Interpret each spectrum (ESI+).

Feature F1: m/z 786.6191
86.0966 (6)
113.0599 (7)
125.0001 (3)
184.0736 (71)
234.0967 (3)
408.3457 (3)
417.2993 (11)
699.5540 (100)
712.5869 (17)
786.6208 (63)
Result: Small ions: 113.0599 C6H9O2+, 86.0966 C5H12N+. No confident formula. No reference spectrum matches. Elutes at 11.7 min.

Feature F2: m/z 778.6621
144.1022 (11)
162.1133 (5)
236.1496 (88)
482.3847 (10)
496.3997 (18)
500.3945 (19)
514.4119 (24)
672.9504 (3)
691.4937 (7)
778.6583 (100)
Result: Small ions: 162.1133 C7H16NO3+, 144.1022 C7H14NO2+. No confident formula. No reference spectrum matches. Elutes at 11.7 min.

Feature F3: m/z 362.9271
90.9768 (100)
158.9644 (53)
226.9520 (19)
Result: Likely inorganic or metal-containing ion. Confidence 0.80. Elutes at 11.7 min.

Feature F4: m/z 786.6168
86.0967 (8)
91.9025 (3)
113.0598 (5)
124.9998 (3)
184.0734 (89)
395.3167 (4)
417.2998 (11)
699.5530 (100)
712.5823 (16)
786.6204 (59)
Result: Small ions: 113.0598 C6H9O2+, 86.0967 C5H12N+. No confident formula. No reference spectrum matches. Elutes at 11.1 min.

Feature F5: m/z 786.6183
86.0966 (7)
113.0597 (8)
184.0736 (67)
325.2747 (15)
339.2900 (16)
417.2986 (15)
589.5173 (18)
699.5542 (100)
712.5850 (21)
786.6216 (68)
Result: Small ions: 113.0597 C6H9O2+, 86.0966 C5H12N+. No confident formula. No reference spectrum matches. Elutes at 11.3 min.

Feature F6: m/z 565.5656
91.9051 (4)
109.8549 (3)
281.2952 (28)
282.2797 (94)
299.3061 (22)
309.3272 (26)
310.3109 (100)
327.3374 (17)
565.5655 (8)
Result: Likely N-[2-(hexadecanoylamino)ethyl]octadecanamide, CCCCCCCCCCCCCCCCCC(=O)NCCNC(=O)CCCCCCCCCCCCCCC or a close isomer (C36H72N2O2, [M+H]+). Class: Fatty Acyls. Confidence 0.73. Elutes at 11.5 min.
Fragment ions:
- 565.5655 C36H73N2O2+ precursor
- 327.3374 C20H43N2O+
- 310.3109 C20H40NO+
- 309.3272 C20H41N2+
- 299.3061 C18H39N2O+
- 282.2797 C18H36NO+
- 281.2952 C18H37N2+
Chance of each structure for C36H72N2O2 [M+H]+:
- 0.73 N-[2-(hexadecanoylamino)ethyl]octadecanamide, CCCCCCCCCCCCCCCCCC(=O)NCCNC(=O)CCCCCCCCCCCCCCC
- 0.27 not listed

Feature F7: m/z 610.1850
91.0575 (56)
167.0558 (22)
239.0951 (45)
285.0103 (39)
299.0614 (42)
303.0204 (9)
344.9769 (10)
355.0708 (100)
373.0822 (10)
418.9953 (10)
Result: Likely siloxane background ion. Confidence 0.95. Elutes at 11.6 min.

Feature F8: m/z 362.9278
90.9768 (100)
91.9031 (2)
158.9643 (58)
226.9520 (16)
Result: Likely salt cluster ion: C5H5O10Na6+. Confidence 0.94. Elutes at 11.5 min.

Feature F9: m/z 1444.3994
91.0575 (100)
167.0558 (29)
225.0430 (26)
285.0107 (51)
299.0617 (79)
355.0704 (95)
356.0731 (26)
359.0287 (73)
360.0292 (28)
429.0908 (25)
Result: Likely siloxane background ion. Confidence 0.95. Elutes at 11.0 min.

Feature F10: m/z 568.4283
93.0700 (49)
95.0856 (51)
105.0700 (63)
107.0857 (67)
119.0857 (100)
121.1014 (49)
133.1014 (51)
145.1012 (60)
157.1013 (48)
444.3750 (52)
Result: Small ions: 157.1013 C12H13+, 145.1012 C11H13+, 133.1014 C10H13+, 121.1014 C9H13+, 119.0857 C9H11+, 107.0857 C8H11+, 105.0700 C8H9+, 95.0856 C7H11+, 93.0700 C7H9+. Formula candidates: C36H59NO2P+ (100% of fragment height). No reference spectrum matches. Elutes at 11.7 min.

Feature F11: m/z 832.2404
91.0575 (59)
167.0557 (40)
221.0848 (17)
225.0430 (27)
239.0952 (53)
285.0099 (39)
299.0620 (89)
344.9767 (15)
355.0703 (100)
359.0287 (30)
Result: Likely siloxane background ion. Confidence 0.95. Elutes at 10.8 min.

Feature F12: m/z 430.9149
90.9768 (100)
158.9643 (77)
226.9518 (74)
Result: Likely salt cluster ion: C6H6O12Na7+. Confidence 0.84. Elutes at 11.7 min.

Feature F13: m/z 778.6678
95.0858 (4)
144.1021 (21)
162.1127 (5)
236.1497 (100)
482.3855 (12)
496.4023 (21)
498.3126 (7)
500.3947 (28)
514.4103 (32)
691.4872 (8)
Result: Small ions: 162.1127 C7H16NO3+, 144.1021 C7H14NO2+. No confident formula. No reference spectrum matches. Elutes at 11.3 min.

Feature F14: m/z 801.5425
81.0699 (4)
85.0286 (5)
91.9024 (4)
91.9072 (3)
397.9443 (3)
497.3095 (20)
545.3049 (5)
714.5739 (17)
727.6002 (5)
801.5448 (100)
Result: Ion formula probably C45H79NaO8P+. Another ion of the same compound would help confirm this. Elutes at 10.8 min.

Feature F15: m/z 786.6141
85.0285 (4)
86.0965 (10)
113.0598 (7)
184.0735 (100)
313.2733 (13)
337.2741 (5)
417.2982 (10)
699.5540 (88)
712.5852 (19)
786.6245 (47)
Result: Small ions: 113.0598 C6H9O2+, 86.0965 C5H12N+. No confident formula. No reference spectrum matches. Elutes at 11.2 min.

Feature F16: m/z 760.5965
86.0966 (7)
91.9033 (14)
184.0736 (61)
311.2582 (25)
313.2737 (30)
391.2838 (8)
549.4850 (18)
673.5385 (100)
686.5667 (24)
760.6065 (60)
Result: Small ions: 86.0966 C5H12N+. No confident formula. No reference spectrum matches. Elutes at 11.1 min.

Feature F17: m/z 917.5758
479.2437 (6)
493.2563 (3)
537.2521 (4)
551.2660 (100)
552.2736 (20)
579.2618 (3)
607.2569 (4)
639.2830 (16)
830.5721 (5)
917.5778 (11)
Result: Ion formula probably C56H77N4O7+. Confidence 0.68. Elutes at 11.8 min.
Fragment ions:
- 917.5778 C56H77N4O7+ precursor
- 639.2830 C36H39N4O7+
- 551.2660 C33H35N4O4+
Chance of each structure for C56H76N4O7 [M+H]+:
- 0.09 C=Cc1c(C)c2cc3nc(c4c5nc(cc6[nH]c(cc1[nH]2)c(C)c6CC)C(C)=C5C(=O)OC4(OC)C(=O)OC)C(CCC(=O)OCC=C(C)CCCC(C)CCCC(C)CCCC(C)C)C3C
- 0.06 C=Cc1c2[nH]c(c1C)C=C1N=C(C(=C(O)C(=O)OC)C3=NC(=CC4=NC(=C2)C(C)=C4CC)C(C)=C3C(=O)OC)C(CCC(=O)OCC=C(C)CCCC(C)CCCC(C)CCCC(C)C)C1C
- 0.85 not listed

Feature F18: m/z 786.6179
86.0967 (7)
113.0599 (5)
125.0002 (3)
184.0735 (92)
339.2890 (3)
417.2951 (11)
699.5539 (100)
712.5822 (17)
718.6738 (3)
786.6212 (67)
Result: Small ions: 113.0599 C6H9O2+, 86.0967 C5H12N+. No confident formula. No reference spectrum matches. Elutes at 10.9 min.

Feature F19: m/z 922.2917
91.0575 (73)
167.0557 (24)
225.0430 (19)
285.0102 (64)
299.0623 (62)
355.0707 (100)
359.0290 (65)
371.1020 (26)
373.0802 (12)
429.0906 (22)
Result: Likely siloxane background ion. Confidence 0.95. Elutes at 11.7 min.

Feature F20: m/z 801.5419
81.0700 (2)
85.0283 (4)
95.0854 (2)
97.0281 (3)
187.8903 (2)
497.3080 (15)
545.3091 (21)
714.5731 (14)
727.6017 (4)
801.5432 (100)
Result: Small ions: 95.0854 C7H11+, 85.0283 C4H5O2+, 81.0700 C6H9+. No confident formula. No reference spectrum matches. Elutes at 11.0 min.

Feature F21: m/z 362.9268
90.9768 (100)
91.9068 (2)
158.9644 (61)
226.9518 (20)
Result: Likely inorganic or metal-containing ion. Confidence 0.80. Elutes at 11.6 min.

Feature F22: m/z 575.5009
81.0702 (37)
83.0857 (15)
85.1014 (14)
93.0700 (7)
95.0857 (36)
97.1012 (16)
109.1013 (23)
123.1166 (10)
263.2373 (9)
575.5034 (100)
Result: Small ions: 123.1166 C9H15+, 109.1013 C8H13+, 97.1012 C7H13+, 95.0857 C7H11+, 93.0700 C7H9+, 85.1014 C6H13+, 83.0857 C6H11+, 81.0702 C6H9+. Formula candidates: C32H67N2O6+ (86% of fragment height). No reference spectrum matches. Elutes at 11.2 min.

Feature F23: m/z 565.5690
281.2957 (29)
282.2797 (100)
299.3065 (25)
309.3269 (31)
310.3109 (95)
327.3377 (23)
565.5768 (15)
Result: Likely N-[2-(hexadecanoylamino)ethyl]octadecanamide, CCCCCCCCCCCCCCCCCC(=O)NCCNC(=O)CCCCCCCCCCCCCCC or a close isomer (C36H72N2O2, [M+H]+). Class: Fatty Acyls. Confidence 0.73. Elutes at 11.4 min.
Fragment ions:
- 327.3377 C20H43N2O+
- 310.3109 C20H40NO+
- 309.3269 C20H41N2+
- 299.3065 C18H39N2O+
- 282.2797 C18H36NO+
- 281.2957 C18H37N2+
Chance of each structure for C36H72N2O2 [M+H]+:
- 0.73 N-[2-(hexadecanoylamino)ethyl]octadecanamide, CCCCCCCCCCCCCCCCCC(=O)NCCNC(=O)CCCCCCCCCCCCCCC
- 0.27 not listed

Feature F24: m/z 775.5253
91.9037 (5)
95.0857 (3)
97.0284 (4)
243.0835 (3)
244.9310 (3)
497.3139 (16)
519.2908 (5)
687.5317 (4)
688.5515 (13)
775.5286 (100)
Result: Ion formula probably C43H77NaO8P+. Another ion of the same compound would help confirm this. Elutes at 10.8 min.

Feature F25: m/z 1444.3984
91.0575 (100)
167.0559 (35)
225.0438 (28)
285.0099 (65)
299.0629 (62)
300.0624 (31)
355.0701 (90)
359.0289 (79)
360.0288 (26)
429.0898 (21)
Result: Likely siloxane background ion. Confidence 0.95. Elutes at 11.1 min.

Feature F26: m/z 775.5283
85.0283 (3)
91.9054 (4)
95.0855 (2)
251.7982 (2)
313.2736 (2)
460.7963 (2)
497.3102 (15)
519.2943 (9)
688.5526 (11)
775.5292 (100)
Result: Ion formula probably C43H77NaO8P+. Another ion of the same compound would help confirm this. Elutes at 10.8 min.

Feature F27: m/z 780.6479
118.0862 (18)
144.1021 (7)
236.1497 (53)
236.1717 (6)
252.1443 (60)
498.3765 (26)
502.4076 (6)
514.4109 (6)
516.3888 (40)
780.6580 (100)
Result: Small ions: 144.1021 C7H14NO2+, 118.0862 C5H12NO2+. No confident formula. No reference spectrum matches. Elutes at 11.1 min.

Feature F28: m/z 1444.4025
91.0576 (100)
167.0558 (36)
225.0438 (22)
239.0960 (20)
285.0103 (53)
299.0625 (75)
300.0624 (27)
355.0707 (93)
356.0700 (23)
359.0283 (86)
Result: Likely siloxane background ion. Confidence 0.95. Elutes at 11.1 min.

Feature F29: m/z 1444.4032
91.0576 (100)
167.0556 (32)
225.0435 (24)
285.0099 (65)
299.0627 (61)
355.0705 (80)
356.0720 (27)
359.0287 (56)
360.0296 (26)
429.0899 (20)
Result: Likely siloxane background ion. Confidence 0.95. Elutes at 11.2 min.

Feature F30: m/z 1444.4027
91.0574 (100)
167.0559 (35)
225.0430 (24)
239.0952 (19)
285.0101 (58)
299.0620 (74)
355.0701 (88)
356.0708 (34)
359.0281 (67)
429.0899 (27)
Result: Likely siloxane background ion. Confidence 0.95. Elutes at 11.0 min.

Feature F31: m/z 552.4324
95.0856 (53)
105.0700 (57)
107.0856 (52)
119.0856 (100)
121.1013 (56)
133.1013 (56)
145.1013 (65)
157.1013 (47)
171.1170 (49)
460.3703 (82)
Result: Small ions: 171.1170 C13H15+, 157.1013 C12H13+, 145.1013 C11H13+, 133.1013 C10H13+, 121.1013 C9H13+, 119.0856 C9H11+, 107.0856 C8H11+, 105.0700 C8H9+, 95.0856 C7H11+. Formula candidates: C38H54N3+ (100% of fragment height). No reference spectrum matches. Elutes at 11.2 min.

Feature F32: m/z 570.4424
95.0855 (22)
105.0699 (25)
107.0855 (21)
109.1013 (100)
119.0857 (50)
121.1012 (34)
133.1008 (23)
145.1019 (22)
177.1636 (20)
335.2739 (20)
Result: [M+H]+ of C40H56O2; a weak lead is Zeaxanthin, CC(C=CC=C(C)C=CC1=C(C)CC(O)CC1(C)C)=CC=CC=C(C)C=CC=C(C)C=CC1=C(C)CC(O)CC1(C)C or something close to it. The selected precursor is its M+1 isotope peak. Confidence 0.55. Elutes at 11.1 min.

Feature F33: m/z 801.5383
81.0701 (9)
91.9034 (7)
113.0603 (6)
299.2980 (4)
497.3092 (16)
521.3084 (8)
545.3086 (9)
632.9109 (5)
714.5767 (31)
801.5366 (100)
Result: Small ions: 113.0603 C6H9O2+, 81.0701 C6H9+. No confident formula. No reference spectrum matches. Elutes at 10.9 min.

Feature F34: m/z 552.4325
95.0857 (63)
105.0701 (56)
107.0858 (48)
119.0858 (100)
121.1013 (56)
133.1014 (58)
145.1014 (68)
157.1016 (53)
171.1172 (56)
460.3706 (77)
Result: Small ions: 171.1172 C13H15+, 157.1016 C12H13+, 145.1014 C11H13+, 133.1014 C10H13+, 121.1013 C9H13+, 119.0858 C9H11+, 107.0858 C8H11+, 105.0701 C8H9+, 95.0857 C7H11+. Formula candidates: C38H54N3+ (96% of fragment height). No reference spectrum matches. Elutes at 11.3 min.

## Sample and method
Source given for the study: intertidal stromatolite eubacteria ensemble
Mass spectrometer: Q Exactive
Study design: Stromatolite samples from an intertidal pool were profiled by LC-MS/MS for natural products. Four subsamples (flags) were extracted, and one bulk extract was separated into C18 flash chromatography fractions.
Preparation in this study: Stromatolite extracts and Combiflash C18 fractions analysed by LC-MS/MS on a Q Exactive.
Setting: intertidal pool
Flag: 1
Material: stromatolite
Data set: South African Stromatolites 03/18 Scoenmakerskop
